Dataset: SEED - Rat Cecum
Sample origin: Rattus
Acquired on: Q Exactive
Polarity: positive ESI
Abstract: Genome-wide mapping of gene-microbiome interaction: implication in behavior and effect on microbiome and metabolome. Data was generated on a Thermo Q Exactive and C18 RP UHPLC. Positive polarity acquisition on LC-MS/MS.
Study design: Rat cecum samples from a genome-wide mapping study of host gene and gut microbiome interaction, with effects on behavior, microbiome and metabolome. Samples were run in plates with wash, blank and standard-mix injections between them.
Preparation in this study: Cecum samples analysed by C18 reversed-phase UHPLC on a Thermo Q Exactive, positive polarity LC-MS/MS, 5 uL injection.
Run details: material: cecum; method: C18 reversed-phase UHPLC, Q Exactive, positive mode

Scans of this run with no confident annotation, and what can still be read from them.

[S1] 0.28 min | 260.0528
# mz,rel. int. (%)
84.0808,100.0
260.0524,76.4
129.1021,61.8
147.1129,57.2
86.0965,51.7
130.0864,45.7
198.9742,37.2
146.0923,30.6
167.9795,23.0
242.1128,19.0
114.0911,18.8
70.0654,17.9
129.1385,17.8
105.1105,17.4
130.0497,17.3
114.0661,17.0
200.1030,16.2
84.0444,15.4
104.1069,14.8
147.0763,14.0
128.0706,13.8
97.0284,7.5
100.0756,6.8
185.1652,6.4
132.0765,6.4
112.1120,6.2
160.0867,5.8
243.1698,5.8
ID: Best ion formula, uncertain: C11H11NNaO5+. This ion alone may not settle the call.

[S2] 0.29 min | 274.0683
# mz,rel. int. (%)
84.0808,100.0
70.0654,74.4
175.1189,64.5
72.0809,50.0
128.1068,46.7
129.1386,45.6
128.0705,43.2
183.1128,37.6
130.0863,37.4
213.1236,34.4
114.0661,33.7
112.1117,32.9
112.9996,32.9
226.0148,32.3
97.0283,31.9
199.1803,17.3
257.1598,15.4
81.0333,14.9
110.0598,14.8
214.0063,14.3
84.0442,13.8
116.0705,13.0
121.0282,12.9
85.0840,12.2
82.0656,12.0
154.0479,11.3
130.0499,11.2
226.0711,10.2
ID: Low-mass fragments fit 130.0863 C6H12NO2+, 130.0499 C5H8NO3+, 128.0705 C6H10NO2+, 116.0705 C5H10NO2+, 114.0661 C4H8N3O+, 110.0598 C6H8NO+, 97.0283 C5H5O2+, 84.0808 C5H10N+, 84.0442 C4H6NO+, 82.0656 C5H8N+, 81.0333 C5H5O+, 72.0809 C4H10N+, 70.0654 C4H8N+. Formula: undetermined. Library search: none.

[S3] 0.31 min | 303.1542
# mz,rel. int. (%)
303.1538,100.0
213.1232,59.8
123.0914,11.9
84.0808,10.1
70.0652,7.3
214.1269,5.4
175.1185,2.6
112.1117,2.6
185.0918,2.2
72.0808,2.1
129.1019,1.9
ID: Best ion formula, uncertain: C13H23N2O6+. This ion alone may not settle the call. Confidence 0.52.
Peaks:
- m/z 70.0652 C4H8N+
- m/z 84.0808 C5H10N+
- m/z 112.1117 C7H14N+ loss of C6H9NO6
- m/z 123.0914 C7H11N2+ loss of C6H12O6
- m/z 213.1232 C10H17N2O3+ loss of C3H6O3
- m/z 303.1538 C13H23N2O6+ (precursor)

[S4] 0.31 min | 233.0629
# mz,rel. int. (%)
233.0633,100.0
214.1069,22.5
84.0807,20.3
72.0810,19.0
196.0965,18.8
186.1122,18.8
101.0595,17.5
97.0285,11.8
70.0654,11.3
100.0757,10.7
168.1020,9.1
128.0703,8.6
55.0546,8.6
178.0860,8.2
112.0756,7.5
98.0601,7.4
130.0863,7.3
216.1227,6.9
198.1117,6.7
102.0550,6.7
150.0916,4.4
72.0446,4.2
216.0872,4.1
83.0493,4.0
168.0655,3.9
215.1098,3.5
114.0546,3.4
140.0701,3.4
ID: Low-mass fragments fit 168.0655 C8H10NO3+, 128.0703 C6H10NO2+, 114.0546 C5H8NO2+, 112.0756 C6H10NO+, 102.0550 C4H8NO2+, 101.0595 C5H9O2+, 98.0601 C5H8NO+, 97.0285 C5H5O2+, 83.0493 C5H7O+, 72.0446 C3H6NO+, 70.0654 C4H8N+, 55.0546 C4H7+. Formula: undetermined. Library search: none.

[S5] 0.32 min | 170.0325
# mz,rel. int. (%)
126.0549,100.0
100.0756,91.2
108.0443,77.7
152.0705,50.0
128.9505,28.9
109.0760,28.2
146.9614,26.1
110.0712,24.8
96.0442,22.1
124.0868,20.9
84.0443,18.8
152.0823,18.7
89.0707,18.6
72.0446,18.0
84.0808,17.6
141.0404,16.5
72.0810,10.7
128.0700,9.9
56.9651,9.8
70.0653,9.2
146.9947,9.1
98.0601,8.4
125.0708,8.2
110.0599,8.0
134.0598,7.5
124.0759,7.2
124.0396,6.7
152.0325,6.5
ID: Reads as inorganic or metal-containing ion. This scan alone may not settle the call. Confidence 0.78.

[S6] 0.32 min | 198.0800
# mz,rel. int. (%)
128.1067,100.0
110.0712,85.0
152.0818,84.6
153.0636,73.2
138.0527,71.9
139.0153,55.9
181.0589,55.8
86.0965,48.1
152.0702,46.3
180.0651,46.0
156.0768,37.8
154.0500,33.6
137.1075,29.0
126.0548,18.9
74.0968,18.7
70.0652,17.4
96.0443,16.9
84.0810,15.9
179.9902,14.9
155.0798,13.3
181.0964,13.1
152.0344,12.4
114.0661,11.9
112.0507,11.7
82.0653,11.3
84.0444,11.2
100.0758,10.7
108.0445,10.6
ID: Low-mass fragments fit 137.1075 C8H13N2+, 110.0712 C5H8N3+, 86.0965 C5H12N+, 84.0810 C5H10N+, 82.0653 C5H8N+, 74.0968 C4H12N+, 70.0652 C4H8N+. Formula: undetermined. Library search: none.

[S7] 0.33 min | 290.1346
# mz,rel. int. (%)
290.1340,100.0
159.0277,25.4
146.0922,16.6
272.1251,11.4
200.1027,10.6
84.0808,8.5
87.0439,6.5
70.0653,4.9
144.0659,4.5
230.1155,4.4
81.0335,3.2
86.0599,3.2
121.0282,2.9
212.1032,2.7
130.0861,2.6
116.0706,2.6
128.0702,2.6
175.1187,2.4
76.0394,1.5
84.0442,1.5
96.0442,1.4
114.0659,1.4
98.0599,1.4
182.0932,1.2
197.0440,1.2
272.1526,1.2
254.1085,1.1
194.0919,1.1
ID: Best ion formula, uncertain: C11H20N3O6+. This scan alone may not settle the call. Confidence 0.90.
Peaks:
- m/z 70.0653 C4H8N+
- m/z 76.0394 C2H6NO2+
- m/z 81.0335 C5H5O+
- m/z 84.0442 C4H6NO+
- m/z 84.0808 C5H10N+
- m/z 86.0599 C4H8NO+
- m/z 87.0439 C4H7O2+
- m/z 96.0442 C5H6NO+ loss of C6H14N2O5
- m/z 98.0599 C5H8NO+ loss of C6H12N2O5
- m/z 114.0659 C4H8N3O+ loss of C7H12O5
- m/z 116.0706 C5H10NO2+ loss of C6H10N2O4
- m/z 121.0282 C7H5O2+ loss of C4H15N3O4
- m/z 128.0702 C6H10NO2+ loss of C5H10N2O4
- m/z 130.0861 C6H12NO2+ loss of C5H8N2O4
- m/z 144.0659 C6H10NO3+ loss of C5H10N2O3
- m/z 146.0922 C5H12N3O2+ loss of C6H8O4
- m/z 182.0932 C8H12N3O2+ loss of C3H8O4
- m/z 194.0919 C9H12N3O2+ loss of C2H8O4
- m/z 197.0440 C9H9O5+ loss of C2H11N3O
- m/z 200.1027 C8H14N3O3+ loss of C3H6O3
- m/z 212.1032 C9H14N3O3+ loss of C2H6O3
- m/z 272.1251 C11H18N3O5+ loss of H2O
- m/z 290.1340 C11H20N3O6+ (precursor)

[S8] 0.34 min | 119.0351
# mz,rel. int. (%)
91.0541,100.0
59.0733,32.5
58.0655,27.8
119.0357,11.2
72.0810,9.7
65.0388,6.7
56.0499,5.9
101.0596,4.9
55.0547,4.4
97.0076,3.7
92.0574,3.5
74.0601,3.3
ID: Composition C5H3N4+; not identified further. This ion alone may not settle the call.

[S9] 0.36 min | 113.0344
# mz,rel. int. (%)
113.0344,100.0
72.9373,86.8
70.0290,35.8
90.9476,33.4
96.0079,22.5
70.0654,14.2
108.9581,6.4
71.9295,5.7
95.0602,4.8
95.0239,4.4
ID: [M+H]+ of C4H4N2O2, probably Uracil, O=c1cc[nH]c(=O)[nH]1.

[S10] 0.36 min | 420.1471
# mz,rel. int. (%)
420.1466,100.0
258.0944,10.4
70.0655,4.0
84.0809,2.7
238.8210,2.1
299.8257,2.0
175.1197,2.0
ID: Best ion formula, uncertain: C15H27NNaO11+. Confidence 0.60.
Peaks:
- m/z 70.0655 C4H8N+
- m/z 84.0809 C5H10N+
- m/z 258.0944 C9H17NNaO6+ loss of C6H10O5
- m/z 420.1466 C15H27NNaO11+ (precursor)

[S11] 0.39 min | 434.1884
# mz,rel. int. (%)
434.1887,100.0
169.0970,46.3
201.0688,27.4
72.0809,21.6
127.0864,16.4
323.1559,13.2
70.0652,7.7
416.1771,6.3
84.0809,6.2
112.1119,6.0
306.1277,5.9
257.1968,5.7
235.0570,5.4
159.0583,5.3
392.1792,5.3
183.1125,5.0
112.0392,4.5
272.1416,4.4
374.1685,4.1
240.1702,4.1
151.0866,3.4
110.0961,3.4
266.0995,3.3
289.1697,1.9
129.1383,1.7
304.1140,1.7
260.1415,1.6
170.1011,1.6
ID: C17H32N5O4S2+; most likely C17H31N5O4S2 as [M+H]+. No structure assigned. Confidence 0.87.
Peaks:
- m/z 70.0652 C4H8N+
- m/z 72.0809 C4H10N+
- m/z 84.0809 C5H10N+
- m/z 110.0961 C7H12N+
- m/z 112.0392 C5H6NO2+
- m/z 112.1119 C7H14N+
- m/z 127.0864 C6H11N2O+
- m/z 151.0866 C8H11N2O+
- m/z 159.0583 C6H11N2OS+
- m/z 169.0970 C8H13N2O2+
- m/z 183.1125 C9H15N2O2+
- m/z 240.1702 C12H22N3O2+ loss of C5H10N2O2S2
- m/z 257.1968 C12H25N4O2+ loss of C5H7NO2S2
- m/z 266.0995 C9H20N3O2S2+ loss of C8H12N2O2
- m/z 272.1416 C12H22N3O2S+ loss of C5H10N2O2S
- m/z 289.1697 C12H25N4O2S+ loss of C5H7NO2S
- m/z 306.1277 C15H20N3O2S+ loss of C2H12N2O2S
- m/z 323.1559 C12H27N4O2S2+ loss of C5H5NO2
- m/z 374.1685 C15H28N5O2S2+ loss of C2H4O2
- m/z 392.1792 C15H30N5O3S2+ loss of C2H2O
- m/z 416.1771 C17H30N5O3S2+ loss of H2O
- m/z 434.1887 C17H32N5O4S2+ (precursor)

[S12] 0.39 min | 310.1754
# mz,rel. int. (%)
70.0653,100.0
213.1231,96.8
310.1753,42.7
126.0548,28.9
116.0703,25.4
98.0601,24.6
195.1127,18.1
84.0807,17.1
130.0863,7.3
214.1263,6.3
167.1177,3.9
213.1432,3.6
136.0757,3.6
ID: Likely Pro-Pro-Pro, O=C(O)C1CCCN1C(=O)C1CCCN1C(=O)C1CCCN1 or a close isomer (C15H23N3O4, [M+H]+). Confidence 0.78.
Peaks:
- m/z 70.0653 C4H8N+
- m/z 84.0807 C5H10N+
- m/z 98.0601 C5H8NO+
- m/z 116.0703 C5H10NO2+ loss of C10H14N2O2
- m/z 126.0548 C6H8NO2+ loss of C9H16N2O2
- m/z 130.0863 C6H12NO2+ loss of C9H12N2O2
- m/z 195.1127 C10H15N2O2+ loss of C5H9NO2
- m/z 213.1231 C10H17N2O3+ loss of C5H7NO
- m/z 310.1753 C15H24N3O4+ (precursor)
Candidates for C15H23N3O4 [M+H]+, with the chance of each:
- Pro-Pro-Pro, O=C(O)C1CCCN1C(=O)C1CCCN1C(=O)C1CCCN1: 78%
- something else: 22%

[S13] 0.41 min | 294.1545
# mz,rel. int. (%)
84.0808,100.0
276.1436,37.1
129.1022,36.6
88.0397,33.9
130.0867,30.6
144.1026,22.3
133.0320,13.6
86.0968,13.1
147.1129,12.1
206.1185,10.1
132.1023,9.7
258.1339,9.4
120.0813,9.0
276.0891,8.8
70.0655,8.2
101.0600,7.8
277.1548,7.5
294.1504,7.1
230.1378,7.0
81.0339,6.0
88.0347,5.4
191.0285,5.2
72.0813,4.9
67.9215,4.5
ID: C12H24NO7+; most likely C12H23NO7 as [M+H]+. No structure assigned. This scan alone may not settle the call. Confidence 0.91.
Peaks:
- m/z 70.0655 C4H8N+
- m/z 72.0813 C4H10N+
- m/z 81.0339 C5H5O+
- m/z 84.0808 C5H10N+
- m/z 86.0968 C5H12N+
- m/z 88.0397 C3H6NO2+
- m/z 101.0600 C5H9O2+ loss of C7H15NO5
- m/z 120.0813 C8H10N+ loss of C4H14O7
- m/z 130.0867 C6H12NO2+ loss of C6H12O5
- m/z 132.1023 C6H14NO2+ loss of C6H10O5
- m/z 144.1026 C7H14NO2+ loss of C5H10O5
- m/z 230.1378 C11H20NO4+ loss of CH2O2 + H2O
- m/z 258.1339 C12H20NO5+ loss of 2 H2O
- m/z 276.1436 C12H22NO6+ loss of H2O
Candidates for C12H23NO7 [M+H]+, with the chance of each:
- CC(C)CC(NC(C=O)C(O)C(O)C(O)CO)C(=O)O: 24%
- CC(C)CC(NCC(=O)C(O)C(O)C(O)CO)C(=O)O: 16%
- CC(C)CC(N)C(=O)OCC(=O)C(O)C(O)C(O)CO: 4%
- something else: 56%

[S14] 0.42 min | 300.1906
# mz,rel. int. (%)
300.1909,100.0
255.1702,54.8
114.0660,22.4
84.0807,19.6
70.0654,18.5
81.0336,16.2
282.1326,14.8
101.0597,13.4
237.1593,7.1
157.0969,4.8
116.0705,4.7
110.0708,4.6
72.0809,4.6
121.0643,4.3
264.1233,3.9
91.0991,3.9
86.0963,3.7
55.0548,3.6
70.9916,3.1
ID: Precursor loses CH3NO to 255.1702. Low-mass fragments fit 157.0969 C7H13N2O2+, 116.0705 C5H10NO2+, 114.0660 C4H8N3O+, 110.0708 C5H8N3+, 101.0597 C5H9O2+, 86.0963 C5H12N+, 84.0807 C5H10N+, 81.0336 C5H5O+, 72.0809 C4H10N+, 70.0654 C4H8N+, 55.0548 C4H7+. Formula candidates: C14H26N3O4+, score 0.22. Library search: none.

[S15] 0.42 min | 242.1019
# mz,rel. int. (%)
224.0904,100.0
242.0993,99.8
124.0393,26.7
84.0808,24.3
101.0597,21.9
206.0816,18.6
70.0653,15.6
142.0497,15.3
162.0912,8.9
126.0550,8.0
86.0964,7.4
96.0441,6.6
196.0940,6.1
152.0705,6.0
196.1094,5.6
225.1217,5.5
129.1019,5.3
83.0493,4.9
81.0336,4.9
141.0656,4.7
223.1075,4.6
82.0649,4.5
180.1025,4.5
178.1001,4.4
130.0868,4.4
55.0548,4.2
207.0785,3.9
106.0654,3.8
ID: Precursor loses H2O to 224.0904, 2 H2O to 206.0816. Low-mass fragments fit 152.0705 C8H10NO2+, 142.0497 C6H8NO3+, 126.0550 C6H8NO2+, 124.0393 C6H6NO2+, 101.0597 C5H9O2+, 86.0964 C5H12N+, 84.0808 C5H10N+, 70.0653 C4H8N+. Formula: undetermined. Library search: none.

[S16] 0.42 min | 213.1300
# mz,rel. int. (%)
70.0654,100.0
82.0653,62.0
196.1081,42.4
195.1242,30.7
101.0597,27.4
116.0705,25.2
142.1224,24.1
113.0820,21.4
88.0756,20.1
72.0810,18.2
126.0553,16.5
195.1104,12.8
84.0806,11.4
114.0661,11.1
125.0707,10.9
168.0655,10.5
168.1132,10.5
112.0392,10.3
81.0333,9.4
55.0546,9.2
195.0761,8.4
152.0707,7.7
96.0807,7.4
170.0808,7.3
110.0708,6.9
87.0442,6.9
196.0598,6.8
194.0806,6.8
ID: Low-mass fragments fit 84.0806 C5H10N+, 81.0333 C5H5O+, 55.0546 C4H7+. Formula: undetermined. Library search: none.

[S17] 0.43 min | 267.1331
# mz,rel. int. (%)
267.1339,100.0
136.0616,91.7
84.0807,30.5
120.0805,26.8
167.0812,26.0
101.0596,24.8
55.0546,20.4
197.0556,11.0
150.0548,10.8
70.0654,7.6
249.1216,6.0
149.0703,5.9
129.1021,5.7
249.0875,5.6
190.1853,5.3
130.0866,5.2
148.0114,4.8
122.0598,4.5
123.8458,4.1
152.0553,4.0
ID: Best ion formula, uncertain: C13H19N2O4+. This ion alone may not settle the call. Confidence 0.89.
Peaks:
- m/z 55.0546 C4H7+
- m/z 70.0654 C4H8N+ loss of C9H11NO4
- m/z 84.0807 C5H10N+ loss of C8H9NO4
- m/z 101.0596 C5H9O2+ loss of C8H10N2O2
- m/z 120.0805 C8H10N+ loss of C5H9NO4
- m/z 122.0598 C7H8NO+ loss of C6H11NO3
- m/z 129.1021 C6H13N2O+ loss of C7H6O3
- m/z 130.0866 C6H12NO2+ loss of C7H7NO2
- m/z 149.0703 C8H9N2O+ loss of C5H10O3
- m/z 150.0548 C8H8NO2+ loss of C5H11NO2
- m/z 167.0812 C8H11N2O2+ loss of C5H8O2
- m/z 197.0556 C8H9N2O4+ loss of C5H10
- m/z 267.1339 C13H19N2O4+ (precursor)

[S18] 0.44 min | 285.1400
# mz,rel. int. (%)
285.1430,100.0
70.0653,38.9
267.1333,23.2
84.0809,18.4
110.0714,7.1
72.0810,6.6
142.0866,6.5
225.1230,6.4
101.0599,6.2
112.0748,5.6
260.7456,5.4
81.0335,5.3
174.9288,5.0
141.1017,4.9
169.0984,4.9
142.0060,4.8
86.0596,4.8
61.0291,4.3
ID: Low-mass fragments fit 142.0866 C7H12NO2+, 86.0596 C4H8NO+, 84.0809 C5H10N+, 81.0335 C5H5O+, 72.0810 C4H10N+, 70.0653 C4H8N+, 61.0291 C2H5O2+. Formula: undetermined. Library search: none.

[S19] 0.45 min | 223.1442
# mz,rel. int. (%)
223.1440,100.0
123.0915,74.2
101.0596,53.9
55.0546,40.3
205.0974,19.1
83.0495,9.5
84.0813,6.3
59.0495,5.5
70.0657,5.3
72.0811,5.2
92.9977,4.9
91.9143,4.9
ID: Best ion formula, uncertain: C12H19N2O2+. Confidence 0.84.
Peaks:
- m/z 55.0546 C4H7+ loss of C8H12N2O2
- m/z 59.0495 C3H7O+ loss of C9H12N2O
- m/z 70.0657 C4H8N+ loss of C8H11NO2
- m/z 72.0811 C4H10N+ loss of C8H9NO2
- m/z 83.0495 C5H7O+ loss of C7H12N2O
- m/z 84.0813 C5H10N+ loss of C7H9NO2
- m/z 101.0596 C5H9O2+ loss of C7H10N2
- m/z 123.0915 C7H11N2+ loss of C5H8O2
- m/z 223.1440 C12H19N2O2+ (precursor)
